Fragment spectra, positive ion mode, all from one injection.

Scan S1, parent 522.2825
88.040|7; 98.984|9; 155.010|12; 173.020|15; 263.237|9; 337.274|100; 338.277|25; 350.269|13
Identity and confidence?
Likely the lipid LPS 18:2 (C24H44NO9P, [M+H]+). RT 400 s.
Annotated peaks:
88.040 = C3H6NO2+
98.984 = H4O4P+
155.010 = C3H8O5P+
173.020 = C3H10O6P+
263.237 = C18H31O+
337.274 = C21H37O3+
350.269 = C21H36NO3+

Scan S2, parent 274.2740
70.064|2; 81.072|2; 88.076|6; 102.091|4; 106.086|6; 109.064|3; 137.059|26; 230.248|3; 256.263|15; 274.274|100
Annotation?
The ion is C16H36NO2+. RT 346 s.
Annotated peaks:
230.248 = C14H32NO+ (loss of C2H4O)
256.263 = C16H34NO+ (loss of H2O)
274.274 = C16H36NO2+ precursor

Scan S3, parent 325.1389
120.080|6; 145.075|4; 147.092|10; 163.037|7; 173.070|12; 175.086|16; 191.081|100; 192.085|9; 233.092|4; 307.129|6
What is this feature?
[M+H]+ of C15H20N2O6, probably Quinoxalinedione + 2Methyl +, Cc1cc2[nH]c(=O)c(=O)n(CC(O)C(O)C(O)CO)c2cc1C. Likely class: Diazanaphthalenes. RT 194 s.
Structure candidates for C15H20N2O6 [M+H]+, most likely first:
Quinoxalinedione + 2Methyl +, Cc1cc2[nH]c(=O)c(=O)n(CC(O)C(O)C(O)CO)c2cc1C (78%)
Cc1cc2[nH]c(=O)c(=O)[nH]c2c(CC(O)C(O)C(O)CO)c1C (5%)
other (17%)
Annotated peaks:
120.080 = C8H10N+
145.075 = C9H9N2+
147.092 = C9H11N2+
173.070 = C10H9N2O+
175.086 = C10H11N2O+
191.081 = C10H11N2O2+ (*n1c(=O)c(=O)[nH]c2cc(C)c(C)cc21)
233.092 = C12H13N2O3+ (*C(O)Cn1c(=O)c(=O)[nH]c2cc(C)c(C)cc21)
307.129 = C15H19N2O5+ (loss of H2O)

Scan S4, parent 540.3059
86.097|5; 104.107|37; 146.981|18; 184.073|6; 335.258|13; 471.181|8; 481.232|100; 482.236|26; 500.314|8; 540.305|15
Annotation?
C26H48NNaO7P+; most likely C26H48NO7P as [M+Na]+. No structure assigned. Likely class: Glycerophospholipids. RT 390 s.
Annotated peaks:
86.097 = C5H12N+
104.107 = C5H14NO+
146.981 = C2H5NaO4P+
335.258 = C21H35O3+
481.232 = C23H39NaO7P+ (loss of C3H9N)
500.314 = C26H47NO6P+ (loss of HNaO)

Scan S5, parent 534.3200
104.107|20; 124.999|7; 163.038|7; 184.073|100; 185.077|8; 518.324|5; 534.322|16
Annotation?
Likely the lipid PC 18:2 (C26H48NO8P, [M+H]+). RT 352 s.
Annotated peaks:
104.107 = C5H14NO+
124.999 = C2H6O4P+
163.038 = C9H7O3+
184.073 = C5H15NO4P+
534.322 = C26H49NO8P+ precursor

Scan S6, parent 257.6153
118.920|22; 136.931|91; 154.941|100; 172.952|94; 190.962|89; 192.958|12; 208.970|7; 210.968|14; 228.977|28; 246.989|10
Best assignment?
Likely inorganic or metal-containing ion. RT 389 s.

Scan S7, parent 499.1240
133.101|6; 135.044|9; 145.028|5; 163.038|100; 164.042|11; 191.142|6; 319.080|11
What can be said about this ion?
[M+H-H2O]+ of C25H24O12; best candidate, uncertain: Isochlorogenic acid A, O=C(C=Cc1ccc(O)c(O)c1)OC1CC(O)(C(=O)O)CC(OC(=O)C=Cc2ccc(O)c(O)c2)C1O. RT 234 s.
Structure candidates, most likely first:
Isochlorogenic acid A, O=C(C=Cc1ccc(O)c(O)c1)OC1CC(O)(C(=O)O)CC(OC(=O)C=Cc2ccc(O)c(O)c2)C1O as [M+H-H2O]+ (63%)
3,4-di-O-caffeoylquinic acid, O=C(C=Cc1ccc(O)c(O)c1)OC1CC(O)(C(=O)O)CC(O)C1OC(=O)C=Cc1ccc(O)c(O)c1 as [M+H-H2O]+ (6%)
Cynarin, O=C(C=Cc1ccc(O)c(O)c1)OC1CC(OC(=O)C=Cc2ccc(O)c(O)c2)(C(=O)O)CC(O)C1O as [M+H-H2O]+ (6%)
3,4-Dicaffeoyl-1,5-quinolactone, O=C(C=Cc1ccc(O)c(O)c1)OC1CC2(O)CC(OC2=O)C1OC(=O)C=Cc1ccc(O)c(O)c1 as [M+H]+ (5%)
other (20%)
Annotated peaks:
133.101 = C10H13+
135.044 = C8H7O2+
145.028 = C9H5O2+
163.038 = C9H7O3+
319.080 = C16H15O7+

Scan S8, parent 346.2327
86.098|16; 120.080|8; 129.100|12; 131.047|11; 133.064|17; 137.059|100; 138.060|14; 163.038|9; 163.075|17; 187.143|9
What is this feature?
Tentative composition C16H32N3O5+. A better scan would help confirm this. RT 219 s.
Structure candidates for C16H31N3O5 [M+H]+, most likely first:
Thr-Ile-Leu, CCC(C)C(NC(=O)C(N)C(C)O)C(=O)NC(CC(C)C)C(=O)O (6%)
Thr-Ile-Ile, CCC(C)C(NC(=O)C(NC(=O)C(N)C(C)O)C(C)CC)C(=O)O (5%)
Thr-Leu-Ile, CCC(C)C(NC(=O)C(CC(C)C)NC(=O)C(N)C(C)O)C(=O)O (3%)
Thr-Leu-Leu, CC(C)CC(NC(=O)C(CC(C)C)NC(=O)C(N)C(C)O)C(=O)O (3%)
other (83%)
Annotated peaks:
120.080 = C8H10N+
131.047 = C7H5N3+•
133.064 = C9H9O+
137.059 = C8H9O2+
163.038 = C9H7O3+
163.075 = C10H11O2+
187.143 = C9H19N2O2+

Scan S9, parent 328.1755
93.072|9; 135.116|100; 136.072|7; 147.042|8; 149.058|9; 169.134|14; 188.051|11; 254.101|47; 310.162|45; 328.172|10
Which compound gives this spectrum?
C16H26NO6+; most likely C16H25NO6 as [M+H]+. No structure assigned. RT 190 s.
Annotated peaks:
135.116 = C10H15+
254.101 = C12H16NO5+ (loss of C4H10O)
310.162 = C16H24NO5+ (loss of H2O)
328.172 = C16H26NO6+ precursor

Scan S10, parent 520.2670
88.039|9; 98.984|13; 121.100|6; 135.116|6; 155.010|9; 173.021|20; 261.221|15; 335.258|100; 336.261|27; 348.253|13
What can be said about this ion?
Likely the lipid LPS 18:3 (C24H42NO9P, [M+H]+). RT 382 s.
Annotated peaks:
88.039 = C3H6NO2+
98.984 = H4O4P+
121.100 = C9H13+
135.116 = C10H15+
155.010 = C3H8O5P+
173.021 = C3H10O6P+
261.221 = C18H29O+
335.258 = C21H35O3+
348.253 = C21H34NO3+

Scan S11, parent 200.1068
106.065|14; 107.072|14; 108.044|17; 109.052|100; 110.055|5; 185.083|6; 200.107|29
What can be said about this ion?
Tentatively 3-(4-methylanilino)phenol, Cc1ccc(Nc2cccc(O)c2)cc1 or a related isomer (C13H13NO, [M+H]+). RT 336 s.
Annotated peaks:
106.065 = C7H8N+ (loss of C6H6O)
107.072 = C7H9N+•
108.044 = C6H6NO+ (loss of C7H8)
109.052 = C6H7NO+•
200.107 = C13H14NO+ precursor

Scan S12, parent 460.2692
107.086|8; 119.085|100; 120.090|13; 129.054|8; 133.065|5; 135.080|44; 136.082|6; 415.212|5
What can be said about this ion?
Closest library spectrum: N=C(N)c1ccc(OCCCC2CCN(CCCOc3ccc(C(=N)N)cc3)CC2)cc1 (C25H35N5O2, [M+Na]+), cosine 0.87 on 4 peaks; too weak to name it. Formula candidates: C26H38NO6+ 0.77. If C26H38NO6+: assigned ions: 415.212 C24H31O6+, 135.080 C9H11O+, 133.065 C9H9O+, 129.054 C6H9O3+, 119.085 C9H11+, 107.086 C8H11+. RT 379 s.

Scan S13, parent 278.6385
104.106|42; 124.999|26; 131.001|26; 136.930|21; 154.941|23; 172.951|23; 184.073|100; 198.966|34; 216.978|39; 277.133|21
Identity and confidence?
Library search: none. Formula: undetermined. RT 392 s.

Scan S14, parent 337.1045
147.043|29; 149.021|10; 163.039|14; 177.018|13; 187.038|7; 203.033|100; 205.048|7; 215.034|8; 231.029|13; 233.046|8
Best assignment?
[M+Na]+ of C18H18O5, probably Diethylene glycol dibenzoate, O=C(OCCOCCOC(=O)c1ccccc1)c1ccccc1. This ion alone may not settle the call. RT 88 s.
Annotated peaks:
147.043 = C9H7O2+
149.021 = C6H6NaO3+
163.039 = C9H7O3+
177.018 = C9H5O4+
187.038 = C11H7O3+
203.033 = C11H7O4+
205.048 = C11H9O4+
215.034 = C12H7O4+
231.029 = C12H7O5+

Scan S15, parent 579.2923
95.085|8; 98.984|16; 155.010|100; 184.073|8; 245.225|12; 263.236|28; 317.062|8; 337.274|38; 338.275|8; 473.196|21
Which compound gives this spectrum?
Tentative composition C27H48O11P+. RT 393 s.
Annotated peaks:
95.085 = C7H11+
98.984 = H4O4P+
155.010 = C3H8O5P+
245.225 = C18H29+
263.236 = C18H31O+
317.062 = C9H18O10P+
337.274 = C21H37O3+

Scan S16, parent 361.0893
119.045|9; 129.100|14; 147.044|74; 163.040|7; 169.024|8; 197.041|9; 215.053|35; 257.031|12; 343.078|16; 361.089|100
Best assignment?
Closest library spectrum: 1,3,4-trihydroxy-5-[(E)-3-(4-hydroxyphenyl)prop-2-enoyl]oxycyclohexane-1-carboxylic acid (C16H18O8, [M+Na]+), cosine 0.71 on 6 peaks; too weak to name it. Formula: undetermined. Losses from the precursor: H2O to 343.078. RT 189 s.

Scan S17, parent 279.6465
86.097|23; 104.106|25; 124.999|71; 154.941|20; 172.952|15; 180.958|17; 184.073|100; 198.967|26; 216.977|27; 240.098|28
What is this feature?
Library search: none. Formula: undetermined. RT 403 s.

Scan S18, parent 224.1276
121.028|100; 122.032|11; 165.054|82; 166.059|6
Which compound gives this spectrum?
C12H18NO3+; most likely C12H18NO3 as [M]+. No structure assigned. RT 37 s.
Structure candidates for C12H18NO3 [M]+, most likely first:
4-Hydroxybenzoylcholine, C[N+](C)(C)CCOC(=O)c1ccc(O)cc1 (31%)
other (69%)
Annotated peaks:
121.028 = C7H5O2+
165.054 = C9H9O3+ (loss of C3H9N)

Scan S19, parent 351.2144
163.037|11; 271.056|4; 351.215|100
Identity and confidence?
Tentative composition C20H31O5+. A better scan would help confirm this. RT 291 s.

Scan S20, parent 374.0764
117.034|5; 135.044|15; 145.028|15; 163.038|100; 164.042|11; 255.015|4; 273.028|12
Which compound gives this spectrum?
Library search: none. Formula: undetermined. RT 121 s.

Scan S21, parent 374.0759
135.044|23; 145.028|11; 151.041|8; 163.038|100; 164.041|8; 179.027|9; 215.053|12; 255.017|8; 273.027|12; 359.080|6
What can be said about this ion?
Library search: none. Formula candidates: C15H15F3N3O3S+ 0.64. Top candidate: [M+H]+ of C15H14F3N3O3S. If C15H15F3N3O3S+: peaks explained: 179.027 C8H7N2OS+, 145.028 C9H5O2+. RT 54 s.

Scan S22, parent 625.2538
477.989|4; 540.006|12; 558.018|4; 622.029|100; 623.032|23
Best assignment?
Tentative composition C36H37N2O8+. Some main peaks are unassigned, so the spectrum may be mixed. RT 324 s.

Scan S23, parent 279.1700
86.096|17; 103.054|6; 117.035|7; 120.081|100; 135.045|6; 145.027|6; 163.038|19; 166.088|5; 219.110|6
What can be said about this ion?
Tentatively H-Phe-Leu-OH, CC(C)CC(NC(=O)C(N)Cc1ccccc1)C(=O)O or a related isomer (C15H22N2O3, [M+H]+). Likely class: Carboxylic acids and derivatives. RT 210 s.
Annotated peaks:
86.096 = C5H12N+
103.054 = C8H7+
120.081 = C8H10N+
135.045 = C8H7O2+
163.038 = C9H7O3+

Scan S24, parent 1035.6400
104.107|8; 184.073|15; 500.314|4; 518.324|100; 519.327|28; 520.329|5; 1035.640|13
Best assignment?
Tentative composition C52H97N2O14P2+. Likely class: Glycerophospholipids. RT 392 s.
Annotated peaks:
104.107 = C5H14NO+
184.073 = C5H15NO4P+
1035.640 = C52H97N2O14P2+ precursor

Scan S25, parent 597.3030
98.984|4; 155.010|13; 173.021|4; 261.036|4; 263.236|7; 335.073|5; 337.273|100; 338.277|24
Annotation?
Tentatively the lipid LPI 18:2 (C27H49O12P, [M+H]+). RT 395 s.
Annotated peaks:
98.984 = H4O4P+
155.010 = C3H8O5P+
173.021 = C3H10O6P+
261.036 = C6H14O9P+
263.236 = C18H31O+
335.073 = C9H20O11P+
337.273 = C21H37O3+

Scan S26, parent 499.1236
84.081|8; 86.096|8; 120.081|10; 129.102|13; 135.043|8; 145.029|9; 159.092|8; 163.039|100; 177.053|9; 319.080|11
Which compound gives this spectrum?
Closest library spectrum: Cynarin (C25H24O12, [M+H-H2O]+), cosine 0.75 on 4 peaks; too weak to name it. Formula: undetermined. Small ions: 120.081 C8H10N+, 86.096 C5H12N+, 84.081 C5H10N+. RT 269 s.

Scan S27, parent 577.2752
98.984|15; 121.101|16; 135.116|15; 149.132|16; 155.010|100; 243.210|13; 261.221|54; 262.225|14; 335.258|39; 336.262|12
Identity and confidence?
Tentative composition C27H46O11P+. RT 376 s.
Annotated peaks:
98.984 = H4O4P+
121.101 = C9H13+
135.116 = C10H15+
149.132 = C11H17+
155.010 = C3H8O5P+
243.210 = C18H27+
261.221 = C18H29O+
335.258 = C21H35O3+

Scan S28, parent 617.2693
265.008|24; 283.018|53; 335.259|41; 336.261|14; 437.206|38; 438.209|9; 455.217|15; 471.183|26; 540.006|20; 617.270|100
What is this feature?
C27H47NaO12P+; most likely C27H47O12P as [M+Na]+. No structure assigned. RT 376 s.
Annotated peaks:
265.008 = C6H11NaO8P+
283.018 = C6H13NaO9P+
335.259 = C21H35O3+
437.206 = C21H35NaO6P+
455.217 = C21H37NaO7P+
617.270 = C27H47NaO12P+ precursor

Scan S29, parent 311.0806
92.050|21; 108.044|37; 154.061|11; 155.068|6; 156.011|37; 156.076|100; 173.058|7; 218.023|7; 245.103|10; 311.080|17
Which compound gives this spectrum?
[M+H]+ of C12H14N4O4S, probably Sulfadimethoxine, COc1cc(NS(=O)(=O)c2ccc(N)cc2)nc(OC)n1. RT 262 s.
Structure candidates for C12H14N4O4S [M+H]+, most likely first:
Sulfadimethoxine, COc1cc(NS(=O)(=O)c2ccc(N)cc2)nc(OC)n1 (79%)
sulphamoprine, COc1cc(OC)nc(NS(=O)(=O)c2ccc(N)cc2)n1 (9%)
Sulfadoxine, COc1ncnc(NS(=O)(=O)c2ccc(N)cc2)c1OC (5%)
other (7%)
Annotated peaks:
92.050 = C6H6N+ (*c1ccc(N)cc1)
108.044 = C6H6NO+
154.061 = C6H8N3O2+ (*Nc1cc(OC)nc(OC)n1)
156.011 = C6H6NO2S+ (*S(=O)(=O)c1ccc(N)cc1)
156.076 = C6H10N3O2+ (*Nc1cc(OC)nc(OC)n1)
218.023 = C6H8N3O4S+ (*S(=O)(=O)Nc1cc(OC)nc(OC)n1)
245.103 = C12H13N4O2+ (loss of H2O2S)
311.080 = C12H15N4O4S+ precursor

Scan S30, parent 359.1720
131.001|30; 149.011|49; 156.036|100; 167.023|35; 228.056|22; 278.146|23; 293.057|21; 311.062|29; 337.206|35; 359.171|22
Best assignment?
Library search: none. Formula: undetermined. RT 397 s.

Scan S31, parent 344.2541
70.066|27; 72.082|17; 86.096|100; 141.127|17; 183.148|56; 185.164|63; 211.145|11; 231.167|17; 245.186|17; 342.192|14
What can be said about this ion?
C17H34N3O4+; most likely C17H33N3O4 as [M+H]+. No structure assigned. A better scan would help confirm this. RT 222 s.
Annotated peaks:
86.096 = C5H12N+
141.127 = C9H17O+
183.148 = C10H19N2O+
185.164 = C10H21N2O+
245.186 = C12H25N2O3+ (loss of C5H9NO)

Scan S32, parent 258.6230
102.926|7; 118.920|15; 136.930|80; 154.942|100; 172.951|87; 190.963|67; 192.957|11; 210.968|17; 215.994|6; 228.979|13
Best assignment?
Likely inorganic or metal-containing ion. RT 402 s.

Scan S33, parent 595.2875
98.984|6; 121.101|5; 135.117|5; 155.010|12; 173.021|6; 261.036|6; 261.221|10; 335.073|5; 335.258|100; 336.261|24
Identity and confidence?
Likely the lipid LPI 18:3 (C27H47O12P, [M+H]+). RT 377 s.
Annotated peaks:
98.984 = H4O4P+
121.101 = C9H13+
135.117 = C10H15+
155.010 = C3H8O5P+
173.021 = C3H10O6P+
261.036 = C6H14O9P+
261.221 = C18H29O+
335.073 = C9H20O11P+
335.258 = C21H35O3+

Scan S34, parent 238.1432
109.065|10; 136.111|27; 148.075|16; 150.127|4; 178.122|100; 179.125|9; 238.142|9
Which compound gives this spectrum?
C13H20NO3+; most likely C13H19NO3 as [M+H]+. No structure assigned. RT 330 s.
Annotated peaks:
109.065 = C7H9O+
136.111 = C9H14N+
148.075 = C9H10NO+ (loss of C4H10O2)
150.127 = C10H16N+ (loss of C3H4O3)
178.122 = C11H16NO+ (loss of C2H4O2)
238.142 = C13H20NO3+ precursor

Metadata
Source given for the study: food metagenome
Mass spectrometer: maXis
Preparation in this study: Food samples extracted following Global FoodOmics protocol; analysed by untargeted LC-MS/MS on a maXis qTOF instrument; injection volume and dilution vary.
Sample metadata: method: dilution 1x; material: artichoke
Dataset: GFOP - subsets - Qemistree
